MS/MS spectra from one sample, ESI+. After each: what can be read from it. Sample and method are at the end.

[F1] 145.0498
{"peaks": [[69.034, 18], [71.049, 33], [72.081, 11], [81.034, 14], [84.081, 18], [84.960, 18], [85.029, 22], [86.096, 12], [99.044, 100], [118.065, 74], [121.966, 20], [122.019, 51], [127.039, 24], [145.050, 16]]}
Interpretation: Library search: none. No formula scored well. Losses from the precursor: H2O to 127.039, CH2O2 to 99.044, C2H4O2 to 85.029, C2H2O3 to 71.049. Fragments with one fitting formula: 85.029 C4H5O2+. Observed at 1.3 min.

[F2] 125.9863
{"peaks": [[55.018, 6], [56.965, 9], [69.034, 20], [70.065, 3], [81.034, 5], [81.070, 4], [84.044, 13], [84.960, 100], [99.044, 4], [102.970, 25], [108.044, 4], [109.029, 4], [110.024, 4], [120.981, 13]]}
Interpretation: Reads as calcium adduct ion (CaC3H4NO2+). Observed at 1.3 min.

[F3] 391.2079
{"peaks": [[86.096, 24, "C5H12N+"], [116.071, 39, "C5H10NO2+"], [149.023, 43, "C8H5O3+"], [164.107, 28, "C10H14NO+"], [212.128, 18, "C11H18NO3+"], [229.155, 22, "C11H21N2O3+"], [230.139, 88, "C11H20NO4+"], [231.142, 12], [307.164, 100, "C16H23N2O4+ loss of CH8O4"], [308.168, 23], [309.180, 29, "C16H25N2O4+ loss of CH6O4"], [355.186, 98, "C17H27N2O6+ loss of 2 H2O"], [356.189, 23], [373.197, 23, "C17H29N2O7+ loss of H2O"]]}
Interpretation: C17H31N2O8+; most likely C17H30N2O8 as [M+H]+. No structure assigned. This scan alone may not settle the call. Observed at 1.3 min.

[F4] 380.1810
{"peaks": [[70.065, 34, "C4H8N+"], [72.081, 60, "C4H10N+"], [74.060, 27, "C3H8NO+"], [86.096, 19, "C5H12N+"], [110.071, 28, "C5H8N3+"], [116.071, 20, "C5H10NO2+"], [120.081, 100, "C8H10N+"], [136.076, 26, "C8H10NO+"], [155.093, 13], [173.128, 22, "C8H17N2O2+"], [201.124, 12, "C9H17N2O3+"], [216.101, 13, "C13H14NO2+"], [219.149, 35, "C13H19N2O+"], [237.123, 15, "C12H17N2O3+"]]}
Interpretation: [M+H]+ of C18H25N3O6; probably Val-Phe-Asp, CC(C)C(N)C(=O)NC(Cc1ccccc1)C(=O)NC(CC(=O)O)C(=O)O or a near isomer. Likely class: Polypeptides. Observed at 1.3 min.
Candidates for C18H25N3O6 [M+H]+, with the chance of each: Val-Phe-Asp, CC(C)C(N)C(=O)NC(Cc1ccccc1)C(=O)NC(CC(=O)O)C(=O)O 0.70 | other 0.30

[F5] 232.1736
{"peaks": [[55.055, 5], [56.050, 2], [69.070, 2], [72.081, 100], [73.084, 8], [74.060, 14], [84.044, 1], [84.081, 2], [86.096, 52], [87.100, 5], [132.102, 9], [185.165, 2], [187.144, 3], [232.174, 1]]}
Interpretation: C11H23N2O3+; most likely C11H22N2O3 as [M+H]+. No structure assigned. Likely class: Carboxylic acids and derivatives. What was isolated is the M+1 isotope of that ion. Observed at 1.3 min.

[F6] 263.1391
{"peaks": [[70.065, 100, "C4H8N+"], [71.069, 5], [81.045, 2], [84.044, 2], [84.081, 2], [86.060, 2], [86.096, 14, "C5H12N+"], [87.100, 2], [122.071, 55], [144.048, 14], [144.081, 2], [245.091, 2], [246.097, 2], [263.139, 15, "C14H19N2O3+ (precursor)"]]}
Interpretation: [M+H]+ of C14H18N2O3; probably Prolylyphenylalanine, O=C(O)C(Cc1ccccc1)NC(=O)C1CCCN1 or a near isomer. Likely class: Carboxylic acids and derivatives. Observed at 1.3 min.
Candidates for C14H18N2O3 [M+H]+, with the chance of each: Prolylyphenylalanine, O=C(O)C(Cc1ccccc1)NC(=O)C1CCCN1 0.78 | other 0.22

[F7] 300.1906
{"peaks": [[70.065, 100, "C4H8N+"], [72.081, 20, "C4H10N+"], [84.081, 8, "C5H10N+"], [86.096, 73, "C5H12N+"], [116.071, 42, "C5H10NO2+"], [141.102, 31, "C7H13N2O+"], [157.134, 14, "C8H17N2O+"], [158.118, 7, "C8H16NO2+"], [169.097, 24, "C8H13N2O2+"], [185.165, 11, "C10H21N2O+"], [187.108, 11, "C8H15N2O3+"], [199.181, 16, "C11H23N2O+"], [229.154, 45, "C11H21N2O3+ loss of C3H5NO"], [300.191, 14, "C14H26N3O4+ (precursor)"]]}
Interpretation: [M+H]+ of C14H25N3O4; a weak lead is Ala-Pro-Ile, CCC(C)C(NC(=O)C1CCCN1C(=O)C(C)N)C(=O)O or something close to it. Likely class: Carboxylic acids and derivatives. Observed at 1.4 min.
Candidates for C14H25N3O4 [M+H]+, with the chance of each: Ala-Pro-Ile, CCC(C)C(NC(=O)C1CCCN1C(=O)C(C)N)C(=O)O 0.11 | Ala-Pro-Leu, CC(C)CC(NC(=O)C1CCCN1C(=O)C(C)N)C(=O)O 0.05 | other 0.84

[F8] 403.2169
{"peaks": [[70.065, 29, "C4H8N+"], [72.081, 93, "C4H10N+"], [74.060, 12, "C3H8NO+"], [84.045, 15, "C4H6NO+"], [86.096, 100, "C5H12N+"], [102.055, 19, "C4H8NO2+"], [129.102, 20, "C6H13N2O+"], [132.102, 19, "C6H14NO2+"], [143.118, 14, "C7H15N2O+"], [159.077, 16, "C6H11N2O3+"], [173.092, 20, "C7H13N2O3+"], [187.074, 16], [201.087, 26, "C8H13N2O4+"], [203.139, 17, "C9H19N2O3+"]]}
Interpretation: C17H31N4O7+; most likely C17H30N4O7 as [M+H]+. No structure assigned. Likely class: Polypeptides. This scan alone may not settle the call. Observed at 1.4 min.

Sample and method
Sample origin: Mus musculus
MS platform: Q-Exactive
Study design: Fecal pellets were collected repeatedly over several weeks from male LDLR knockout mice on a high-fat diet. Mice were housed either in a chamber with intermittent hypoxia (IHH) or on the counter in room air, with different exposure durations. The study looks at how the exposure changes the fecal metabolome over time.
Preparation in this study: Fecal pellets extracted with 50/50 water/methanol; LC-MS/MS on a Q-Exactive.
Time: collection 10
Extract: 50/50 water/methanol
Genotype: LDLR knockout
Setting: In chamber
Dose: 8 weeks
Cage: 1
Material: feces
Medium: high-fat diet
Latitude and longitude as deposited: 32.84 N, 117.26 W
Treatment: intermittent hypoxia (IHH)
Study: Mouse Fecal Metabolites
Repository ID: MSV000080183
